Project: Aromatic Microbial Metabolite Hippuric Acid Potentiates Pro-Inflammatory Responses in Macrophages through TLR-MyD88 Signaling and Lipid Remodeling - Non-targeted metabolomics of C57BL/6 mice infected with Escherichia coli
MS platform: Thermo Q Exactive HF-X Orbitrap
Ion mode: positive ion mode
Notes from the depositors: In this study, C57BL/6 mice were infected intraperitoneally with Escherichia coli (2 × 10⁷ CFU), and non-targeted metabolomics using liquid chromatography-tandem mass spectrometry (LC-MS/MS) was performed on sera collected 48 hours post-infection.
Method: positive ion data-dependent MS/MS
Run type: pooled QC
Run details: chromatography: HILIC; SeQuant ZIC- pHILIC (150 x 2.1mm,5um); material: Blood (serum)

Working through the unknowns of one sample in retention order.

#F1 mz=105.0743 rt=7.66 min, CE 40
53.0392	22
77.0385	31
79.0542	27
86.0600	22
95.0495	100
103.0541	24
Formula: undetermined. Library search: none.

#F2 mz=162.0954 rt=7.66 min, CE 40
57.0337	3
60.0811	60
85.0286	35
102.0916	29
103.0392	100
Small ions: 102.0916 C5H12NO+, 60.0811 C3H10N+. Formula: undetermined. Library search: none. The spectrum may be mixed.

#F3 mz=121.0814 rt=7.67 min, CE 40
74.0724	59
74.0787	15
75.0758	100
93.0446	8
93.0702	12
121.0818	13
Precursor loses CH2O2 to 75.0758. Formula: undetermined. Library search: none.

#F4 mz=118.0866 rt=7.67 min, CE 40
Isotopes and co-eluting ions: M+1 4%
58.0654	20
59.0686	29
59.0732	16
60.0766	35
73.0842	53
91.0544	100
Ion formula probably C5H12NO2+. Possibly formed in the source. Some main peaks are unassigned, so the spectrum may be mixed.

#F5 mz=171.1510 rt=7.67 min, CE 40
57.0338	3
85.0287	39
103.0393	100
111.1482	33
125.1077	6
Small ions: 125.1077 C7H13N2+. Formula: undetermined. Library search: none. The spectrum may be mixed.

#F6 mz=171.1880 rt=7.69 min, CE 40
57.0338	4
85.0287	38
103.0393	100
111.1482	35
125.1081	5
Formula: undetermined. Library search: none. The spectrum may be mixed.

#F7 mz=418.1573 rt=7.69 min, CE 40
85.1005	3
123.0105	3
126.0779	25
136.0623	13	C5H6N5+
138.0778	4
150.0779	7	C6H8N5+
154.0728	100	C5H8N5O+
166.0721	4
168.0884	5	C6H10N5O+
178.0739	3
196.0823	13	C6H14NO6+
204.0887	8	C9H10N5O+
210.2106	2
250.0956	4
268.1055	8	C10H14N5O4+
286.1152	99	C10H16N5O5+
328.1200	5
400.1478	6	C15H22N5O8+
418.1574	62	C15H24N5O9+ precursor
C15H24N5O9+; most likely C15H23N5O9 as [M+H]+. No structure assigned. Estimated probability 0.79.

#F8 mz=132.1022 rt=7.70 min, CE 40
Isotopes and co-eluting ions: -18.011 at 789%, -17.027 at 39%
61.0805	13
65.0153	13
86.0965	36	C5H12N+
88.0758	22	C4H10NO+
132.1023	100	C6H14NO2+ precursor
C6H14NO2+; most likely C6H13NO2 as [M+H]+. No structure assigned. Class: Carboxylic acids and derivatives. Estimated probability 0.78.
Candidates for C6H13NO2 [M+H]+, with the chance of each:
  Isoleucine, CCC(C)C(N)C(=O)O (0.11)
  Leucine, CC(C)CC(N)C(=O)O (0.04)
  other (0.85)

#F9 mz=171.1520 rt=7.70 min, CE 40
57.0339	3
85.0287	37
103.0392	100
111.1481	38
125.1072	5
Formula: undetermined. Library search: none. The spectrum may be mixed.

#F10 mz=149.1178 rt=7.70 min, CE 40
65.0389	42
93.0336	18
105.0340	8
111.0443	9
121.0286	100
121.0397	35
Ion formula probably C7H17O3+. The spectrum may be mixed.

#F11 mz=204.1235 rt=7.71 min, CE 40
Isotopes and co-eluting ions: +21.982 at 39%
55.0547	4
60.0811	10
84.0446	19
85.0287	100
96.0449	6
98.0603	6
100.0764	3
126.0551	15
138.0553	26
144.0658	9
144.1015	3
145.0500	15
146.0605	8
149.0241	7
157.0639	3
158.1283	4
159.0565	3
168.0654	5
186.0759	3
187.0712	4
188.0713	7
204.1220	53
Precursor loses C3H9N to 145.0500. Tentative formulas, best first: C9H18NO4+ (68% of fragment height). Under C9H18NO4+: fragments: 145.0500 C6H9O4+, 144.0658 C6H10NO3+, 138.0553 C7H8NO2+, 126.0551 C6H8NO2+, 98.0603 C5H8NO+, 96.0449 C5H6NO+, 85.0287 C4H5O2+, 84.0446 C4H6NO+, 60.0811 C3H10N+. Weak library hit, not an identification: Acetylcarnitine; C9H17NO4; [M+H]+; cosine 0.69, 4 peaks.

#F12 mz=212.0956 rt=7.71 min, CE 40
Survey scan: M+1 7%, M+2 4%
53.9884	3
58.0655	22	C3H8N+
59.0495	13	C3H7O+
70.0651	3
72.0810	60	C4H10N+
88.0756	9	C4H10NO+
90.0916	91	C4H12NO+
91.0947	4
92.9759	2
123.0105	6	C3H7O3S+
124.0149	7
125.0071	100
168.0494	4
170.0642	34
C7H18NO4S+; most likely C7H17NO4S as [M+H]+. No structure assigned. Class: Organic sulfonic acids and derivatives. Estimated probability 0.74.
Candidates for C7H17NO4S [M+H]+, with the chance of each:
  C[N+](C)(CCO)CCCS(=O)(=O)[O-] (0.34)
  CCN(CCO)CCCS(=O)(=O)O (in silico) (0.04)
  other (0.62)

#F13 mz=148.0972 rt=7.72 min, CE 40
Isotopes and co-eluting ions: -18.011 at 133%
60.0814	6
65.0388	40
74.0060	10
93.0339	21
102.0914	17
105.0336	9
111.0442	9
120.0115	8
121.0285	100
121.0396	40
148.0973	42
The ion is C6H14NO3+. Some main peaks are unassigned, so the spectrum may be mixed.

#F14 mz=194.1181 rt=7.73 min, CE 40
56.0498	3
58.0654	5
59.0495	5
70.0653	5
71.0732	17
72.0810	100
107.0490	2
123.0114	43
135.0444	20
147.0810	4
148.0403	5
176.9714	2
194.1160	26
Small ions: 72.0810 C4H10N+. Formula: undetermined. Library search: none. The spectrum may be mixed.

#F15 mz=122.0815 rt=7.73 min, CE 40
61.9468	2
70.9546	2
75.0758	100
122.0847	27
Ion formula probably C4H12NO3+. Some main peaks are unassigned, so the spectrum may be mixed. The spectrum may be mixed.

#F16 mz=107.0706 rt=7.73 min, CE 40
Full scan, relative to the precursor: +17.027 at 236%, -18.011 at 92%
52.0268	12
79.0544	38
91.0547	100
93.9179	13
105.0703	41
C4H11O3+; most likely C4H10O3 as [M+H]+. No structure assigned. Some main peaks are unassigned, so the spectrum may be mixed.

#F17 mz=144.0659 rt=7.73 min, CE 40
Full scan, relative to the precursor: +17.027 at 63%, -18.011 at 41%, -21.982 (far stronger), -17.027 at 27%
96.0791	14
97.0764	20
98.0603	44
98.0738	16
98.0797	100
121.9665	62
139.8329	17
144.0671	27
Ion formula probably C6H10NO3+. This scan alone may not settle the call.

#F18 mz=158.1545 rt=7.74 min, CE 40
57.0703	9	C4H9+
58.0655	13	C3H8N+
69.0339	2	C4H5O+
70.0653	5	C4H8N+
72.0809	3	C4H10N+
74.9376	2
75.9356	8
76.9332	3
84.0810	2	C5H10N+
85.0648	2	C5H9O+
93.9463	3
95.0857	3	C7H11+
98.0968	2	C6H12N+
102.0916	23	C5H12NO+
112.0762	9
112.0860	6
115.9643	2
116.9623	11
117.9597	4
123.1166	2	C9H15+
134.9729	6
158.1544	100	C9H20NO+ precursor
C9H20NO+; most likely C9H19NO as [M+H]+. No structure assigned. Estimated probability 0.85.

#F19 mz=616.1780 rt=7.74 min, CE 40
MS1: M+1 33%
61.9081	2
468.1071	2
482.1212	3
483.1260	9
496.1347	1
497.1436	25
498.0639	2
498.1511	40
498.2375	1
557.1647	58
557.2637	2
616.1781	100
Tentative formulas, best first: C28H30N3O13+ (73% of fragment height). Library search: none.

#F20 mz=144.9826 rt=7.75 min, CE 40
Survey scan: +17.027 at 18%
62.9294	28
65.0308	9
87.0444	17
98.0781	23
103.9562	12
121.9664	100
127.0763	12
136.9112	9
Likely inorganic or metal-containing ion. Estimated probability 0.80.

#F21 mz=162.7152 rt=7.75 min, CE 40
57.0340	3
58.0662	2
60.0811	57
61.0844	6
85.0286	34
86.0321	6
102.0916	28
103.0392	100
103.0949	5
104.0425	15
Formula: undetermined. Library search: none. The spectrum may be mixed.

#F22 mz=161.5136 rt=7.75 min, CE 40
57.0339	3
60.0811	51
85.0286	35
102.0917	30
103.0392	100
Formula: undetermined. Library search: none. The spectrum may be mixed.
